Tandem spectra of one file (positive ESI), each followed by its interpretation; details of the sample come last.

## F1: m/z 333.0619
{93.0559, 3}
{108.0411, 5}
{156.0103, 8} C6H6NO2S+ (loss of C6H8N3NaO2)
{156.0762, 15} C6H10N3O2+ (loss of C6H4NNaO2S)
{157.0768, 3}
{158.0061, 3}
{177.0483, 3} C9H9N2S+ (loss of C3H5N2NaO4)
{230.0455, 4}
{311.0780, 6}
{333.0617, 100} precursor
Interpretation: Likely Sulfadimethoxine, COc1cc(NS(=O)(=O)c2ccc(N)cc2)nc(OC)n1 or a close isomer (C12H14N4O4S, [M+Na]+). Class: Benzene and substituted derivatives. Estimated probability 0.74. RT 3.8 min.
Candidates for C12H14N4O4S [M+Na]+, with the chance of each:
- Sulfadimethoxine, COc1cc(NS(=O)(=O)c2ccc(N)cc2)nc(OC)n1, p=0.36
- Sulfadoxine, COc1ncnc(NS(=O)(=O)c2ccc(N)cc2)c1OC, p=0.04
- other, p=0.60

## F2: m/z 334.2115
{98.0596, 12} C5H8NO+
{124.0756, 57} C7H10NO+
{125.0796, 4}
{136.1109, 7} C9H14N+ (loss of C9H14N2O3)
{149.0578, 4}
{164.1061, 100} C10H14NO+ (loss of C8H14N2O2)
{165.1086, 8}
{209.1319, 7} C16H17+ (loss of C2H11N3O3)
{215.1253, 10}
{331.2128, 5}
Interpretation: Ion C18H28N3O3+, likely [M+H]+ of C18H27N3O3; structure open. Estimated probability 0.88. RT 3.0 min.
Candidates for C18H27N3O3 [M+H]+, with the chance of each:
- O=C1CCCN1C=CCC(CCN1CCCC1=O)N1CCCC1=O (in silico), p=0.07
- O=C1CCCN1C1CC(N2CCCC2=O)CC(N2CCCC2=O)C1 (in silico), p=0.03
- other, p=0.90

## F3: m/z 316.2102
{81.0702, 20} C6H9+
{84.0810, 11} C5H10N+
{102.0916, 100} C5H12NO+
{103.0944, 11}
{105.0340, 5} C7H5O+
{123.1158, 34} C9H15+ (loss of C7H15NO5)
{128.1083, 9}
{149.0585, 14} C9H9O2+ (loss of C7H21NO3)
{316.2113, 21} precursor
Interpretation: Ion C16H30NO5+, likely [M+H]+ of C16H29NO5; structure open. Class: Fatty Acyls. Estimated probability 0.90. RT 1.8 min.
Candidates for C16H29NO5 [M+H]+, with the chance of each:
- COC(=O)CCC(=O)OCCN1C(C)(C)CC(O)CC1(C)C, p=0.11
- CC1(C)CC(OC(=O)CCCC(=O)O)CC(C)(C)N1CCO (in silico), p=0.03
- COC(=O)CCC(=O)OC1CC(C)(C)N(CCO)C(C)(C)C1 (in silico), p=0.03
- other, p=0.83

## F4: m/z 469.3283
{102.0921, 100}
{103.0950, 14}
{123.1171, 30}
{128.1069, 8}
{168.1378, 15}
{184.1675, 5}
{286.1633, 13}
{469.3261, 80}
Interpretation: By mass alone: 168.1378 C10H18NO+, 128.1069 C7H14NO+, 123.1171 C9H15+. Formula: undetermined. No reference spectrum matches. RT 3.7 min.

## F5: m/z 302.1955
{81.0705, 10} C6H9+
{84.0806, 7} C5H10N+
{85.0656, 3}
{101.0231, 2}
{102.0914, 100} C5H12NO+
{103.0946, 8}
{123.1166, 36} C9H15+ (loss of C6H13NO5)
{124.1206, 2}
{128.1053, 9}
{302.1958, 18} precursor
Interpretation: [M+H]+ of C15H27NO5; best candidate, uncertain: CC1(C)CC(OC(=O)CCC(=O)O)CC(C)(C)N1CCO. Estimated probability 0.66. RT 0.7 min.
Candidates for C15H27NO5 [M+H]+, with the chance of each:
- CC1(C)CC(OC(=O)CCC(=O)O)CC(C)(C)N1CCO, p=0.66
- CC1(C)CC(O)CC(C)(C)N1CCOC(=O)CCC(=O)O, p=0.05
- CCON1C(C)(C)CC(OC(=O)CCC(=O)O)CC1(C)C, p=0.04
- CC(O)N1C(C)(C)CC(OC(=O)CCC(=O)O)CC1(C)C, p=0.03
- other, p=0.22

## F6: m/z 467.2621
{297.1573, 6} C16H22N2NaO2+ (loss of C8H14N2O2)
{382.2094, 46} C20H29N3NaO3+ (loss of C4H7NO)
{383.2116, 12}
{465.2264, 5}
{467.2616, 100} precursor
Interpretation: Ion formula probably C24H36N4NaO4+. Estimated probability 0.56. RT 3.3 min.
Candidates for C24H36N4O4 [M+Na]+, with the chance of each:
- CCCNC(=O)N(C)CC1Oc2ncc(C3=CCCC3)cc2C(=O)N(C(C)CO)CC1C, p=0.07
- CC(C)NC(=O)N1CCC(CC(=O)O)C(CCN2CC3CC(C2)c2cccc(=O)n2C3)C1, p=0.04
- other, p=0.89

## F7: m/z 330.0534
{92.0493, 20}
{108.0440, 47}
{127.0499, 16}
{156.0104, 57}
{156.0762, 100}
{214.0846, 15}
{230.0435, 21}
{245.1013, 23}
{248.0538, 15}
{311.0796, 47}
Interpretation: By mass alone: 127.0499 C5H7N2O2+, 108.0440 C6H6NO+, 92.0493 C6H6N+. Formula: undetermined. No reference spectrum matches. RT 3.9 min.

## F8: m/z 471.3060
{81.0711, 6}
{84.0819, 3}
{102.0914, 100} C5H12NO+
{103.0942, 5}
{123.1165, 28} C9H15+
{124.1187, 2}
{128.1051, 8}
{184.1677, 6}
{424.3032, 2}
{471.3062, 39} precursor
Interpretation: Ion formula probably C24H43N2O7+. Estimated probability 0.80. RT 4.7 min.

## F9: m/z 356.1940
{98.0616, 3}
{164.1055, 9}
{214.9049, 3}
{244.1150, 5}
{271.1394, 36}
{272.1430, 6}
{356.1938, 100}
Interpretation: Composition C18H27N3NaO3+; not identified further. This ion alone may not settle the call. RT 2.9 min.

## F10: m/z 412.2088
{86.0982, 6}
{104.1072, 28} C5H14NO+
{125.0009, 10}
{184.0720, 100}
{229.1423, 6} C12H21O4+ (loss of C5H14NO4P)
{352.8761, 6}
{368.8859, 12}
{370.8803, 13}
{388.8954, 5}
{412.2137, 12} precursor
Interpretation: A weak lead: LPC 9:1;O, C17H34NO8P, [M+H]+. Estimated probability 0.94. RT 3.0 min.

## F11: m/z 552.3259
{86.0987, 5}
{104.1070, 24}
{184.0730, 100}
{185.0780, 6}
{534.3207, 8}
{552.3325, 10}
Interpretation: By mass alone: 104.1070 C5H14NO+. Often a marker: 104.1070 (choline); isomers are possible. Candidate ion formulas, none certain: C24H52NNaO9P+ (score 0.09, explains 77%). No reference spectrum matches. RT 4.8 min.

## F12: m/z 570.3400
{104.1061, 39} C5H14NO+
{184.0721, 100}
{185.0720, 7}
{258.1098, 6} C8H21NO6P+
{412.2103, 22} C17H35NO8P+ (loss of C9H18O2)
{452.2400, 20} C20H39NO8P+ (loss of C6H14O2)
{534.3252, 15}
{552.3240, 25}
{553.3285, 6}
{570.3336, 24} precursor
Interpretation: A weak lead: LPC 18:1;O3, C26H52NO10P, [M+H]+. Estimated probability 0.92. RT 4.0 min.

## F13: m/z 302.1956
{81.0709, 14}
{82.0761, 3}
{84.0829, 6}
{102.0914, 100} C5H12NO+
{103.0958, 6}
{123.1164, 40} C9H15+ (loss of C6H13NO5)
{124.1203, 5}
{128.1060, 13} C7H14NO+ (loss of C8H14O4)
{198.9716, 3}
{302.1962, 25} precursor
Interpretation: [M+H]+ of C15H27NO5; best candidate, uncertain: CC1(C)CC(OC(=O)CCC(=O)O)CC(C)(C)N1CCO. Estimated probability 0.66. RT 0.3 min.
Candidates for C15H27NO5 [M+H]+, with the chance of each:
- CC1(C)CC(OC(=O)CCC(=O)O)CC(C)(C)N1CCO, p=0.66
- CC1(C)CC(O)CC(C)(C)N1CCOC(=O)CCC(=O)O, p=0.05
- CCON1C(C)(C)CC(OC(=O)CCC(=O)O)CC1(C)C, p=0.04
- CC(O)N1C(C)(C)CC(OC(=O)CCC(=O)O)CC1(C)C, p=0.03
- other, p=0.22

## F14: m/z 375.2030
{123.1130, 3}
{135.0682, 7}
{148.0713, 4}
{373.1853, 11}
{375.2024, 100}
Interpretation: Ion formula probably C22H28N2NaO2+. This ion alone may not settle the call. RT 4.7 min.

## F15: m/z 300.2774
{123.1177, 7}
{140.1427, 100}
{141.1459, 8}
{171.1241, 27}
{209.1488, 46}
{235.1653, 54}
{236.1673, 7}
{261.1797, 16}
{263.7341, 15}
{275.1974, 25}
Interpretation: Formula: undetermined. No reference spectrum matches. RT 4.0 min.

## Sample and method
Species: Mus musculus
Acquired on: impact
Preparation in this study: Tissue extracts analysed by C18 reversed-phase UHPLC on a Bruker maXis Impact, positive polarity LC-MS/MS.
Method: C18 RP-UHPLC positive maXis Impact
Material: vagina
Treatment: GBS colonization
